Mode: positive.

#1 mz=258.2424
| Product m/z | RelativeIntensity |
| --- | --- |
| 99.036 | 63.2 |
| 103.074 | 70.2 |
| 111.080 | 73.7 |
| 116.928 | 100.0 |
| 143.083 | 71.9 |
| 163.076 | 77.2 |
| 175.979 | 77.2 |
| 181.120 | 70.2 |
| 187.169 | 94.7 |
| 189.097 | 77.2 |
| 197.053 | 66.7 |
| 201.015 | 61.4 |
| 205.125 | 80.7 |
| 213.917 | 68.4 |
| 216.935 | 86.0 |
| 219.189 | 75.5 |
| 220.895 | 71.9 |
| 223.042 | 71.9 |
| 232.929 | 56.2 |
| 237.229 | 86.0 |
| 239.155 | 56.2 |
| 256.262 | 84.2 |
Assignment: Ion formula probably C15H32NO2+. Much of the strong signal is not assigned to this ion. RT 135 s.

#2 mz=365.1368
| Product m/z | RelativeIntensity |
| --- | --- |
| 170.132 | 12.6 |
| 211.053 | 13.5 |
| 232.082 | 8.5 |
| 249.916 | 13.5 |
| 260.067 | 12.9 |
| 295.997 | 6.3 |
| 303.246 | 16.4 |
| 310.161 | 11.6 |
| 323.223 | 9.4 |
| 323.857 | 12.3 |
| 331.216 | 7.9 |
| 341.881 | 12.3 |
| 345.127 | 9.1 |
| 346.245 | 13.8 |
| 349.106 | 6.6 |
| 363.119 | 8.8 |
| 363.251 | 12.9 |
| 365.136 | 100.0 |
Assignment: Ion formula probably C20H22NaO5+. Another ion of the same compound would help confirm this. RT 155 s.

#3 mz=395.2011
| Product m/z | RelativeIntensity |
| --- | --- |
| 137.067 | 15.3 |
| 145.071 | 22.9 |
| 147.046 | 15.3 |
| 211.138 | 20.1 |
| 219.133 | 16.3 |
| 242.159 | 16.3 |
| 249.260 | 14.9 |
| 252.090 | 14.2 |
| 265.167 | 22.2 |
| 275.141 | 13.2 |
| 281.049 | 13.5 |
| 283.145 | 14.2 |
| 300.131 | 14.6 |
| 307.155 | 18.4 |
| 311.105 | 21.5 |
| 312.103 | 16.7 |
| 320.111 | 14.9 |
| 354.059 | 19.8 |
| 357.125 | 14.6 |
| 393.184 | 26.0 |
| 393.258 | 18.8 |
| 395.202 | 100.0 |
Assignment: Ion formula probably C19H32NaO7+. Another ion of the same compound would help confirm this. Much of the strong signal is not assigned to this ion. RT 216 s.

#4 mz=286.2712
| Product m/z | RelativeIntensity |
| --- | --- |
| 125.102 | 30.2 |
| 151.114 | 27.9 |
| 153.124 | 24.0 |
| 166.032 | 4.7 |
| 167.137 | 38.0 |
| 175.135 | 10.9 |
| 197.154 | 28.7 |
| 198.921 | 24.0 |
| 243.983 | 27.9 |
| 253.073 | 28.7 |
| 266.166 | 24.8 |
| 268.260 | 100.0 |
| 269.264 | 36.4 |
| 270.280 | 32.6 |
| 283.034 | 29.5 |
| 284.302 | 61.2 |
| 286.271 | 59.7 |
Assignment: The ion is C17H36NO2+. This scan alone may not settle the call. Much of the strong signal is not assigned to this ion. RT 328 s.

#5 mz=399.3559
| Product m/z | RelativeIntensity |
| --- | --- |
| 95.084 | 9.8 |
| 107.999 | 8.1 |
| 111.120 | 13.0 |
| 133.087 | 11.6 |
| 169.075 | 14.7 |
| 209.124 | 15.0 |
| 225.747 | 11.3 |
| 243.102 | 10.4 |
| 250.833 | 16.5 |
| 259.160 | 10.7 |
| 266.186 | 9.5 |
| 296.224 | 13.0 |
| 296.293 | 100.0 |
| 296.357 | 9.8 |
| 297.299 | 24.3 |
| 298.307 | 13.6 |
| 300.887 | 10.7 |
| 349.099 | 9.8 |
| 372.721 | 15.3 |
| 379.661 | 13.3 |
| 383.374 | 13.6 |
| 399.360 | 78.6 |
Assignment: Ion formula probably C23H47N2O3+. RT 370 s.

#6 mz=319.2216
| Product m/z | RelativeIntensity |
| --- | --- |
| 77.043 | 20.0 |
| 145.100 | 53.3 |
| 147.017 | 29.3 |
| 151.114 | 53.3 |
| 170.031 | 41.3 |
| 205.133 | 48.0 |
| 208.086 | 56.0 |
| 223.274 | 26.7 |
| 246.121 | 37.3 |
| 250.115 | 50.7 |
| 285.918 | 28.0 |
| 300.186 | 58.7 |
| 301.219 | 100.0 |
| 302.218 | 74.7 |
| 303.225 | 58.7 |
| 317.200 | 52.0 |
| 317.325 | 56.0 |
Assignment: Ion formula probably C18H32NaO3+. Another ion of the same compound would help confirm this. Much of the strong signal is not assigned to this ion. RT 380 s.

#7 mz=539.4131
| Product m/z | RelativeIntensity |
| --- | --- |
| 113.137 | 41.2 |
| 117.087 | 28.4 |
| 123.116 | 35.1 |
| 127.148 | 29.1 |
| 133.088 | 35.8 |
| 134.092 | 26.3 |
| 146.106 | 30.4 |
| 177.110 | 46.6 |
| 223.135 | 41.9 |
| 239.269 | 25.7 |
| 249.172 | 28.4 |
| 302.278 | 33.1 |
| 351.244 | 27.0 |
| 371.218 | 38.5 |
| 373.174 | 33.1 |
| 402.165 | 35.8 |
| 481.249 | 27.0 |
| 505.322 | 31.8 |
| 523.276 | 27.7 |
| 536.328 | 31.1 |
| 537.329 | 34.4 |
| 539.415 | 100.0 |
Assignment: Ion formula probably C28H59O9+. Much of the strong signal is not assigned to this ion. RT 423 s.

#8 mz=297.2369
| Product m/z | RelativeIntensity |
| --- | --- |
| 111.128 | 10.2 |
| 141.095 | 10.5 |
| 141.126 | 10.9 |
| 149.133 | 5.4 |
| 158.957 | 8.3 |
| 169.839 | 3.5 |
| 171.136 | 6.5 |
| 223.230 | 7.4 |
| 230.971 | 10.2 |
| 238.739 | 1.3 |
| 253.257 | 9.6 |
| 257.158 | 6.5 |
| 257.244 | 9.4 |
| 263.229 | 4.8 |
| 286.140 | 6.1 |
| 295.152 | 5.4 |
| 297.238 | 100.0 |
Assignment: Ion formula probably C16H34NaO3+. Another ion of the same compound would help confirm this. RT 428 s.

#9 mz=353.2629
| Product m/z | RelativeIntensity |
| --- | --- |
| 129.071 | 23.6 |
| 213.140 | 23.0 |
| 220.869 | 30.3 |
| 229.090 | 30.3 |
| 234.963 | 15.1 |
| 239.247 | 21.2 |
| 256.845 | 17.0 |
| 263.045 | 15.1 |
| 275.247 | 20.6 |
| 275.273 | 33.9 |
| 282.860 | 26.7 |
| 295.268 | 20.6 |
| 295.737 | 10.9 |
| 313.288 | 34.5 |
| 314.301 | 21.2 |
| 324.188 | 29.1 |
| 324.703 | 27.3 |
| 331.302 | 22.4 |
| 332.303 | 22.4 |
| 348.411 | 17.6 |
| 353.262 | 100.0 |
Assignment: Ion formula probably C19H38NaO4+. Another ion of the same compound would help confirm this. Much of the strong signal is not assigned to this ion. RT 458 s.

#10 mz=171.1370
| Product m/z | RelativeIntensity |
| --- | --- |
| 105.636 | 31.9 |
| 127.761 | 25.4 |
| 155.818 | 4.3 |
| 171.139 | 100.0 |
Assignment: Ion formula probably C10H19O2+. May be an in-source fragment. RT 469 s.

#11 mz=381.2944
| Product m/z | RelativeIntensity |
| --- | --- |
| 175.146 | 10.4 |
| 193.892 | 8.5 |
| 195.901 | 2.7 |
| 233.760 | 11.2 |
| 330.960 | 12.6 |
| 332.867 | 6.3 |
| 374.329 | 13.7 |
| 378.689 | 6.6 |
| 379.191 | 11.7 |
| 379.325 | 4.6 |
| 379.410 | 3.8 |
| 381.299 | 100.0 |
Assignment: Ion formula probably C21H42NaO4+. Another ion of the same compound would help confirm this. RT 494 s.

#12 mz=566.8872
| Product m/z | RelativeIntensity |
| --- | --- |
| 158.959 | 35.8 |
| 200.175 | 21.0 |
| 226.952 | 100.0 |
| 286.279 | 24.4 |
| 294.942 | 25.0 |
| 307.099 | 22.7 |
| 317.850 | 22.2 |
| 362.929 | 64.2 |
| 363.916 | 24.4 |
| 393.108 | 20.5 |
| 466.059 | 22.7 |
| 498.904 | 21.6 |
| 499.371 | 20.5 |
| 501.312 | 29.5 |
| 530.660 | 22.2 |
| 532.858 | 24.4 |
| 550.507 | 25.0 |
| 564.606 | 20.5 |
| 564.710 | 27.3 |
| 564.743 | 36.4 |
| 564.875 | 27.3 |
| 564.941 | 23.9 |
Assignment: Likely inorganic or metal-containing ion. RT 557 s.

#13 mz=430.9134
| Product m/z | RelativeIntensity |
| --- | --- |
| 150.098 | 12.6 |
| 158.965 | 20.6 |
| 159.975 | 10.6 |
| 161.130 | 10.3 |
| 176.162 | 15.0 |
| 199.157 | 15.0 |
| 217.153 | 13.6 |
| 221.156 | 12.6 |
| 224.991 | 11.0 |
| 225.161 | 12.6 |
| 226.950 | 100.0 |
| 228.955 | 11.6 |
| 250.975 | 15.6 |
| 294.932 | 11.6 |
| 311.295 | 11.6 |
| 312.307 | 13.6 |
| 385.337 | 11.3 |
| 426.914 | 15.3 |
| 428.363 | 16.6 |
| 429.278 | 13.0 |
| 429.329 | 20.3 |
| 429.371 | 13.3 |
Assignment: Likely inorganic or metal-containing ion. This scan alone may not settle the call. RT 561 s.

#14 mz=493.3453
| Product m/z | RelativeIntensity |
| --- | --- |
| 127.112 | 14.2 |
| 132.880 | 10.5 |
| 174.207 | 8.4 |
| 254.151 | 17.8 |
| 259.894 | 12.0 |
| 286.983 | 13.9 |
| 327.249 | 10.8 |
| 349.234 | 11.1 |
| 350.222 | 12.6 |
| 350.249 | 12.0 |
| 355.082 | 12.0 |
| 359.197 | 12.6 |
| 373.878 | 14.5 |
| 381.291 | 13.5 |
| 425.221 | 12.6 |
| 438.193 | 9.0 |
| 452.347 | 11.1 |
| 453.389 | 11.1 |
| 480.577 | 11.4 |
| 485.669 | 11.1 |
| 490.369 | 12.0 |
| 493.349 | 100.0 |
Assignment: Ion formula probably C27H50NaO6+. Another ion of the same compound would help confirm this. RT 565 s.

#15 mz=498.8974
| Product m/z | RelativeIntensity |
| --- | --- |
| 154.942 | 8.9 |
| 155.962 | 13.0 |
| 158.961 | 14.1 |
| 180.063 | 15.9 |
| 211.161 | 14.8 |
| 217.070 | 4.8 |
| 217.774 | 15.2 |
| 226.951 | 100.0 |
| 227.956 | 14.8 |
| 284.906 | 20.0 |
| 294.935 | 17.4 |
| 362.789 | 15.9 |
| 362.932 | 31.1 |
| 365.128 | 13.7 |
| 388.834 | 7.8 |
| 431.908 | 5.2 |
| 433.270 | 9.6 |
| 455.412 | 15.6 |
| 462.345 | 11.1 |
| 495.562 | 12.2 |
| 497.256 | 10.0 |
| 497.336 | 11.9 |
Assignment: Likely inorganic or metal-containing ion. RT 565 s.

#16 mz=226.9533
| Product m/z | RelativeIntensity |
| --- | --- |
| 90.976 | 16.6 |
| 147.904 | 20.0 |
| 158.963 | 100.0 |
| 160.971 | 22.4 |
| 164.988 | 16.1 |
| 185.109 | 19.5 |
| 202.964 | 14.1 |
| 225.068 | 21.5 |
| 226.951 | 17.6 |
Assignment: Likely inorganic or metal-containing ion. RT 576 s.

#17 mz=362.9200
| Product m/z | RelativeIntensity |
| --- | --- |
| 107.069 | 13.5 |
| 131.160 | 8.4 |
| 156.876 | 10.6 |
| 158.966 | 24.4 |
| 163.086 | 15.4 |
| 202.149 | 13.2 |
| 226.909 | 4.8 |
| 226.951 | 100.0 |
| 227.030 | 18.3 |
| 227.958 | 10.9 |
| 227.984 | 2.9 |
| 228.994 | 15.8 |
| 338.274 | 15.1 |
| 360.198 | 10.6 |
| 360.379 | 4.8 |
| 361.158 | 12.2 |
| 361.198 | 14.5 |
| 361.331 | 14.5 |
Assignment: Likely inorganic or metal-containing ion. This scan alone may not settle the call. RT 582 s.

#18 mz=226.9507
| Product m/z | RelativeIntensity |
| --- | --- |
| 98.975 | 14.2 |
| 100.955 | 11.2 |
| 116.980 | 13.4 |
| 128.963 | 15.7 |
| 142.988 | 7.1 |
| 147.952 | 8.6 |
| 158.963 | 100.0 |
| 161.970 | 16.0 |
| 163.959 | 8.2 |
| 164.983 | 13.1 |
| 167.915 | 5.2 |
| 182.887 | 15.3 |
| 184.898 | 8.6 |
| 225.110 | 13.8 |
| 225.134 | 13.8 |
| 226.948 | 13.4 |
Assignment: Likely inorganic or metal-containing ion. RT 594 s.

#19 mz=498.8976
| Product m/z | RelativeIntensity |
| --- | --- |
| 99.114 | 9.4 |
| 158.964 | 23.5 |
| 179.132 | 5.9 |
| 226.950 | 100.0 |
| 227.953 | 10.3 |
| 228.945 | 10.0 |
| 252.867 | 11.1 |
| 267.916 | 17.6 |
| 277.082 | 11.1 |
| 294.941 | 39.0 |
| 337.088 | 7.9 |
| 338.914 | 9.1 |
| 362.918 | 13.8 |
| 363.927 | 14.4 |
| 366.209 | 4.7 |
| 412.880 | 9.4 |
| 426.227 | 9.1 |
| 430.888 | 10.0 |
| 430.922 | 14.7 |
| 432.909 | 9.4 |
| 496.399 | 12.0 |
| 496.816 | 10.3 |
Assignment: Likely inorganic or metal-containing ion. RT 596 s.

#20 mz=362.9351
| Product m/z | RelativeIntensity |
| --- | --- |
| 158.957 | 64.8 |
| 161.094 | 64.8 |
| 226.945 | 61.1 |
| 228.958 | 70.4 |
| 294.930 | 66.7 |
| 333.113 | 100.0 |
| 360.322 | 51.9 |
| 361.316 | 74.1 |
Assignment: Likely inorganic or metal-containing ion. This scan alone may not settle the call. RT 605 s.

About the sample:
Sample origin: Homo sapiens
Acquired on: maXis
Extract: ethanol-water (1:1)
Method: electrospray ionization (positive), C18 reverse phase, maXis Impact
Material: skin swab
Clinical group: healthy
Dataset: 3D molecular analysis of skin surface -man -Woman. MS/MS Data
